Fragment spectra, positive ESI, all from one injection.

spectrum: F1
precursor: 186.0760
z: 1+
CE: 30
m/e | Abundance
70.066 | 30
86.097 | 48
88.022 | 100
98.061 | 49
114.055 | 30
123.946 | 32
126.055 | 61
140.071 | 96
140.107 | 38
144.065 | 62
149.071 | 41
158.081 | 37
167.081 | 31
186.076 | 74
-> The ion is C8H12NO4+. (p = 0.98) The spectrum may be mixed. It comes off at 519 s.
Assigned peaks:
  70.066 = C4H8N+
  86.097 = C5H12N+
  98.061 = C5H8NO+
  114.055 = C5H8NO2+
  126.055 = C6H8NO2+
  140.071 = C7H10NO2+
  144.065 = C6H10NO3+
  158.081 = C7H12NO3+
  186.076 = precursor

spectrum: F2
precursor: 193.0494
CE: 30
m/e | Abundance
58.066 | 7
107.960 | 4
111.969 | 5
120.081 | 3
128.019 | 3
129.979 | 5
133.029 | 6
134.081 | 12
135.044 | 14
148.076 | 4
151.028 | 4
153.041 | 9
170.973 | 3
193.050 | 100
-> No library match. No formula scored well. Mass differences fit C2H4O2 to 133.029. Low-mass fragments fit 58.066 C3H8N+. It comes off at 519 s.

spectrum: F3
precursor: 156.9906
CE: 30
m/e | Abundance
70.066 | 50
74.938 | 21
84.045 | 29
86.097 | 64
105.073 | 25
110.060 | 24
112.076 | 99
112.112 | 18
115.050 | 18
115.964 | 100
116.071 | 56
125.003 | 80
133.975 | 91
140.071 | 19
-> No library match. No formula scored well. The spectrum may be mixed. It comes off at 519 s.

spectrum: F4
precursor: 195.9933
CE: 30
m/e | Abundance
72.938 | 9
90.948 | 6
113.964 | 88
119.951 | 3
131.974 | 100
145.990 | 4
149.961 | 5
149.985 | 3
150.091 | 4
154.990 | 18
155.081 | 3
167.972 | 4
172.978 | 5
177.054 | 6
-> Reads as inorganic or metal-containing ion. (p = 0.80) The spectrum may be mixed. It comes off at 520 s.

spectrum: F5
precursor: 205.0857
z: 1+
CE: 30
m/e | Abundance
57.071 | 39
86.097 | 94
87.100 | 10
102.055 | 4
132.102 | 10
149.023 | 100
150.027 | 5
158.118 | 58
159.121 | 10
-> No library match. No formula scored well. Mass differences fit C4H8 to 149.023. Low-mass fragments fit 158.118 C8H16NO2+, 132.102 C6H14NO2+, 86.097 C5H12N+. Possible markers: 86.097 (leucine or isoleucine immonium). It comes off at 522 s.

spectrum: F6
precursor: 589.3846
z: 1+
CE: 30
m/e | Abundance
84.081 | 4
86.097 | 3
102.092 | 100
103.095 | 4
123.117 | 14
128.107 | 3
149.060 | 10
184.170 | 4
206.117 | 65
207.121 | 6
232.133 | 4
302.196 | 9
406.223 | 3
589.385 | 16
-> Tentative composition C33H53N2O7+. (p = 0.80). It comes off at 524 s.
Assigned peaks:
  102.092 = C5H12NO+
  123.117 = C9H15+
  149.060 = C9H9O2+
  184.170 = C11H22NO+
  206.117 = C12H16NO2+
  232.133 = C14H18NO2+
  302.196 = C15H28NO5+
  589.385 = precursor

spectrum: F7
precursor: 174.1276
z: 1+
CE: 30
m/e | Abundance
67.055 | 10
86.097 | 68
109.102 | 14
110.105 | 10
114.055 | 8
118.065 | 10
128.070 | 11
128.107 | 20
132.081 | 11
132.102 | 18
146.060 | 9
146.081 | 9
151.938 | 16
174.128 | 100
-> Tentative composition C12H16N+. (p = 0.56) The spectrum may be mixed. It comes off at 525 s.
Assigned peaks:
  67.055 = C5H7+
  86.097 = C5H12N+
  109.102 = C8H13+
  118.065 = C8H8N+
  132.081 = C9H10N+
  174.128 = precursor
Possible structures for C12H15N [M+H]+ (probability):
  3-(2-methylpropyl)-1H-indole, CC(C)Cc1c[nH]c2ccccc12, p=13%
  3-butyl-1H-indole, CCCCc1c[nH]c2ccccc12, p=6%
  not listed, p=81%

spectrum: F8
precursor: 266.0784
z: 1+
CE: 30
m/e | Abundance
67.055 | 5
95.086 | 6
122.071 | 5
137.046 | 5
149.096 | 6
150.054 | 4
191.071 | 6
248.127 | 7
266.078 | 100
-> The ion is C14H13NNaO3+. This ion alone may not settle the call. It comes off at 525 s.

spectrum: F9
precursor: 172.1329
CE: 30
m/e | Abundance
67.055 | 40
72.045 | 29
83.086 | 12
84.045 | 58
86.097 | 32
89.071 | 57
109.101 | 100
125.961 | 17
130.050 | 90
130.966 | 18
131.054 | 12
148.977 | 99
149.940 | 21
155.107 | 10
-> Likely formula C9H17NO2 ([M+H]+, ion C9H18NO2+). The spectrum may be mixed. It comes off at 525 s.

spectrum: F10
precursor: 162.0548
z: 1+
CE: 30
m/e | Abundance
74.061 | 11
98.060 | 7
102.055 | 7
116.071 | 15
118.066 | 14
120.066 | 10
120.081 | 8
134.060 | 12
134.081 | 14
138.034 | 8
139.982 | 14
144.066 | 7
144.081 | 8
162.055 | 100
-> Likely formula C9H7NO2 ([M+H]+, ion C9H8NO2+). It comes off at 525 s.

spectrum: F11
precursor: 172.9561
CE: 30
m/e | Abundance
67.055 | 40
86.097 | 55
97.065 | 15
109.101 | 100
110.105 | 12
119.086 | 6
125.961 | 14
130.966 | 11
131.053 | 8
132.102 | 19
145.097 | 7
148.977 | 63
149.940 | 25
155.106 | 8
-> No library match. No formula scored well. The spectrum may be mixed. It comes off at 525 s.

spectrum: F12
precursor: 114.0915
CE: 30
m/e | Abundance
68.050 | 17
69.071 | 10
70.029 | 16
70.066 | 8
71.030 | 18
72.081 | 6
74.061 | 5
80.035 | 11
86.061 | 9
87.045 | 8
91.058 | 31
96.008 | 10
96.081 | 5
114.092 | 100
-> Likely formula C6H11NO ([M+H]+, ion C6H12NO+). The spectrum may be mixed. It comes off at 527 s.

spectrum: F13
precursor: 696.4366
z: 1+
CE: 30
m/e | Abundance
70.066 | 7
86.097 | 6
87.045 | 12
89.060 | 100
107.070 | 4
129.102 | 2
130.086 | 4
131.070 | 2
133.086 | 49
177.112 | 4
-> [M+NH4]+ of C30H62O16, probably HO-PEG15-OH, OCCOCCOCCOCCOCCOCCOCCOCCOCCOCCOCCOCCOCCOCCOCCO. (p = 0.88). It comes off at 529 s.
Assigned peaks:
  87.045 = C4H7O2+
  89.060 = C4H9O2+
  107.070 = C4H11O3+
  133.086 = C6H13O3+
  177.112 = C8H17O4+
Possible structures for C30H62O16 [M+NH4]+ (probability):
  HO-PEG15-OH, OCCOCCOCCOCCOCCOCCOCCOCCOCCOCCOCCOCCOCCOCCOCCO, p=88%
  not listed, p=12%

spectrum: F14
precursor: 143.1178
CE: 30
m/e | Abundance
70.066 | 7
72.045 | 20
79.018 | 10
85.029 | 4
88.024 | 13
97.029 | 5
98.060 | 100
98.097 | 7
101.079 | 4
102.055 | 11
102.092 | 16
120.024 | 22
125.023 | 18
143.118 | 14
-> Tentative composition C7H15N2O+. (p = 0.81) The spectrum may be mixed. It comes off at 531 s.
Assigned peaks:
  70.066 = C4H8N+
  72.045 = C3H6NO+
  98.060 = C5H8NO+
  98.097 = C6H12N+
  102.092 = C5H12NO+
  143.118 = precursor

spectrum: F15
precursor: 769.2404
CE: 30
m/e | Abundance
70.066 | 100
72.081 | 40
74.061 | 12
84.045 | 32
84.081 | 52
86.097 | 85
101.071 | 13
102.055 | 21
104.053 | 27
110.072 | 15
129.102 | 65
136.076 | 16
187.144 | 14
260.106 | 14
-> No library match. No formula scored well. Low-mass fragments fit 136.076 C8H10NO+, 129.102 C6H13N2O+, 110.072 C5H8N3+, 102.055 C4H8NO2+, 101.071 C4H9N2O+, 86.097 C5H12N+, 84.081 C5H10N+, 84.045 C4H6NO+, 74.061 C3H8NO+, 72.081 C4H10N+, 70.066 C4H8N+. Possible markers: 136.076 (tyrosine immonium), 86.097 (leucine or isoleucine immonium), 84.081 (lysine or pipecolate immonium). The spectrum may be mixed. It comes off at 533 s.

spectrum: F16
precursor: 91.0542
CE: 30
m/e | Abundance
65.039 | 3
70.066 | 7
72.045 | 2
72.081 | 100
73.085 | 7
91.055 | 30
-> Tentative composition C7H7+. May be an in-source fragment. Some main peaks are unassigned, so the spectrum may be mixed. The spectrum may be mixed. It comes off at 533 s.

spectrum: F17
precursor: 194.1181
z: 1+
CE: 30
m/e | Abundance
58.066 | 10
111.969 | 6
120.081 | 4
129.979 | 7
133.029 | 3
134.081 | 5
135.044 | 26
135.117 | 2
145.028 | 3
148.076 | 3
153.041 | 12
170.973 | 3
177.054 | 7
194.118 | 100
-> The ion is C11H16NO2+. A better scan would help confirm this. It comes off at 533 s.

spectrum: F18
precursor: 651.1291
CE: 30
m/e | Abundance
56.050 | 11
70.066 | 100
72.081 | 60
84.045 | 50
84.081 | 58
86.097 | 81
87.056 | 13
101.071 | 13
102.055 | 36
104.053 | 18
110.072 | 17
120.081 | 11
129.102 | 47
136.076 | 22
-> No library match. No formula scored well. Low-mass fragments fit 129.102 C6H13N2O+, 120.081 C8H10N+, 110.072 C5H8N3+, 102.055 C4H8NO2+, 101.071 C4H9N2O+, 87.056 C3H7N2O+, 86.097 C5H12N+, 84.081 C5H10N+, 84.045 C4H6NO+, 72.081 C4H10N+, 70.066 C4H8N+. Possible markers: 110.072 (histidine immonium), 86.097 (leucine or isoleucine immonium), 84.081 (lysine or pipecolate immonium). The spectrum may be mixed. It comes off at 534 s.

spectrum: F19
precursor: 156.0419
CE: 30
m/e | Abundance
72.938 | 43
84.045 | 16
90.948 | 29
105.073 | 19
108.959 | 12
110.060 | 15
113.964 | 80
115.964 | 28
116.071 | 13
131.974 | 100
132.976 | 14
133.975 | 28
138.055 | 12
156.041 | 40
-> Tentative composition C8H7NNaO+. This ion alone may not settle the call. Some main peaks are unassigned, so the spectrum may be mixed. The spectrum may be mixed. It comes off at 537 s.

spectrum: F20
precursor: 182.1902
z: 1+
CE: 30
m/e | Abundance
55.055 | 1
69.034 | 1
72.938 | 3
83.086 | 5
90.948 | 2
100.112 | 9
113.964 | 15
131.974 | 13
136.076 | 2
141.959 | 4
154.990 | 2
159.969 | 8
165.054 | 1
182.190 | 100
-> The ion is C12H24N+. It comes off at 540 s.

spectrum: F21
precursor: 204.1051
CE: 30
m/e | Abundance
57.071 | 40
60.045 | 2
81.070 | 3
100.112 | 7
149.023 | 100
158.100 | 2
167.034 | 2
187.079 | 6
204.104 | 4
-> The ion is C9H18NO2S+. Some main peaks are unassigned, so the spectrum may be mixed. It comes off at 540 s.

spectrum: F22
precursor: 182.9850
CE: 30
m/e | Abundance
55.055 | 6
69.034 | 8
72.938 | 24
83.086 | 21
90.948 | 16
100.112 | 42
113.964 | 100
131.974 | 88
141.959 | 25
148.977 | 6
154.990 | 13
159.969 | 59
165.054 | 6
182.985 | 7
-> Reads as inorganic or metal-containing ion. (p = 0.80) The spectrum may be mixed. It comes off at 540 s.

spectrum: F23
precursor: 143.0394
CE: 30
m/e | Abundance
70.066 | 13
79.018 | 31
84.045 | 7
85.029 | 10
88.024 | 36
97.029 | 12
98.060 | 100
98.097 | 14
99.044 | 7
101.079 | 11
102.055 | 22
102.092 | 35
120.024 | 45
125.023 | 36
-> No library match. No formula scored well. Low-mass fragments fit 98.060 C5H8NO+, 84.045 C4H6NO+, 70.066 C4H8N+. The spectrum may be mixed. It comes off at 540 s.

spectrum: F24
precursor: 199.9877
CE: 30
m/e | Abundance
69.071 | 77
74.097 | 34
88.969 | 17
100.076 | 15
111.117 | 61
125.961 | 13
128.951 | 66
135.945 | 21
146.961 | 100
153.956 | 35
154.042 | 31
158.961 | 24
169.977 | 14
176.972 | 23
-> Reads as iron adduct ion (FeC5H8N2O3+). (p = 0.96). It comes off at 541 s.

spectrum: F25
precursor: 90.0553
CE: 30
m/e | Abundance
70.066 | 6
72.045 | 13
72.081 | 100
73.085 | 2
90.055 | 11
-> The ion is C3H8NO2+. Some main peaks are unassigned, so the spectrum may be mixed. It comes off at 541 s.

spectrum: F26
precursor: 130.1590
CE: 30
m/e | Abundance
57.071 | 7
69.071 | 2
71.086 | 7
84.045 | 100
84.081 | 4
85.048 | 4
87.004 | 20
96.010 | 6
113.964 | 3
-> The ion is C8H20N+. Some main peaks are unassigned, so the spectrum may be mixed. The spectrum may be mixed. It comes off at 542 s.

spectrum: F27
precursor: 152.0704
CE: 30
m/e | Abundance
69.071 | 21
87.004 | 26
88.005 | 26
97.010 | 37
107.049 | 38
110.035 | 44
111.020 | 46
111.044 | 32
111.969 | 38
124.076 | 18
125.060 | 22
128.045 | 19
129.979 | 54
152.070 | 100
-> The ion is C8H10NO2+. It comes off at 542 s.

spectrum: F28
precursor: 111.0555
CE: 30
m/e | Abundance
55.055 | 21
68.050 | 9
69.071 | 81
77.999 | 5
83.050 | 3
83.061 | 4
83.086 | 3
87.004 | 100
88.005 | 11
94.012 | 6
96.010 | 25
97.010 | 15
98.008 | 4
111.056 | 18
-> Tentative composition C5H7N2O+. This ion alone may not settle the call. Some main peaks are unassigned, so the spectrum may be mixed. The spectrum may be mixed. It comes off at 542 s.

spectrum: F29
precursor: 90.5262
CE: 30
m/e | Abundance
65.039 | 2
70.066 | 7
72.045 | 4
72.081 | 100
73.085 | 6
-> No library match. No formula scored well. The spectrum may be mixed. It comes off at 542 s.

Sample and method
Species: Mus musculus
Instrument: Thermo Q Exactive Orbitrap
Strain: C57BL/6
Method: positive mode
Treatment: sham surgery
Material: kidney
Time: day 21 after surgery
Run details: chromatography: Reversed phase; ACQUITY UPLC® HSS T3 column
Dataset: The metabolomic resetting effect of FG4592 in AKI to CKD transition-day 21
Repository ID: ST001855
